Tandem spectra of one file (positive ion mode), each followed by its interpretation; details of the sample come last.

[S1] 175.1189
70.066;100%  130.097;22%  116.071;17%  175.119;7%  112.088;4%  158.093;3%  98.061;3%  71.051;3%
[M+H]+ of C6H14N4O2, probably Arginine, NC(N)=NCCCC(N)C(=O)O. Class: Carboxylic acids and derivatives. RT 14 s.
Fragment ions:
  175.119 = C6H15N4O2+ (precursor)
  130.097 = C5H12N3O+ (CH3NO lost)
  116.071 = C5H10NO2+ (CH5N3 lost)
  70.066 = C4H8N+
Structure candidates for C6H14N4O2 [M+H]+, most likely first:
  Arginine, NC(N)=NCCCC(N)C(=O)O, p=85%
  not listed, p=15%

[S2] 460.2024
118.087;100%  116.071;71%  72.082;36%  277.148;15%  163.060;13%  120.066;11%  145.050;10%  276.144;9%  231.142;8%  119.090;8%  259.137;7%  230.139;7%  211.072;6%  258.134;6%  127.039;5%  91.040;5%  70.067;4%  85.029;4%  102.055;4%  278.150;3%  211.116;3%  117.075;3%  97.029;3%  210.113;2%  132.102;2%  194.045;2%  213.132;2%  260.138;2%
Tentative composition C17H34NO13+. This ion alone may not settle the call. RT 18 s.
Fragment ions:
  230.139 = C11H20NO4+
  163.060 = C6H11O5+
  145.050 = C6H9O4+
  127.039 = C6H7O3+
  120.066 = C4H10NO3+
  118.087 = C5H12NO2+
  116.071 = C5H10NO2+
  91.040 = C3H7O3+
  85.029 = C4H5O2+

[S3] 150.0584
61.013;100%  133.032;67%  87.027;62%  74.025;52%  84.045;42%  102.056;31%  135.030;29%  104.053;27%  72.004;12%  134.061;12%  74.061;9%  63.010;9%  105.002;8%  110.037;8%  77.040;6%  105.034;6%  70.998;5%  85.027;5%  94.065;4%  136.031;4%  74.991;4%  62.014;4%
Best structure, with high confidence: Methionine, CSCCC(N)C(=O)O (C5H11NO2S, [M+H]+). Class: Carboxylic acids and derivatives. RT 19 s.
Fragment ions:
  133.032 = C5H9O2S+ (NH3 lost)
  105.002 = C3H5O2S+ (C2H7N lost)
  104.053 = C4H10NS+ (CH2O2 lost)
  102.056 = C4H8NO2+ (CH4S lost)
  87.027 = C4H7S+ (CH5NO2 lost)
  84.045 = C4H6NO+ (CH6OS lost)
  74.991 = C2H3OS+ (C3H9NO lost)
  74.061 = C3H8NO+ (C2H4OS lost)
  74.025 = C2H4NO2+ (C3H8S lost)
Structure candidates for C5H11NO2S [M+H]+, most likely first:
  Methionine, CSCCC(N)C(=O)O, p=96%
  not listed, p=4%

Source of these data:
Source: Homo sapiens
Instrument: maXis
Study design: Preterm infants born to mothers with or without a history of asthma were followed in the NICU. Stool (FS) and breast milk feed (BMS) samples were profiled by untargeted LC-MS/MS to compare metabolomes between maternal asthma and control groups over the first weeks of life.
Method: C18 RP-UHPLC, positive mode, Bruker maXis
Clinical group: preterm infant
Material: milk feed
Study: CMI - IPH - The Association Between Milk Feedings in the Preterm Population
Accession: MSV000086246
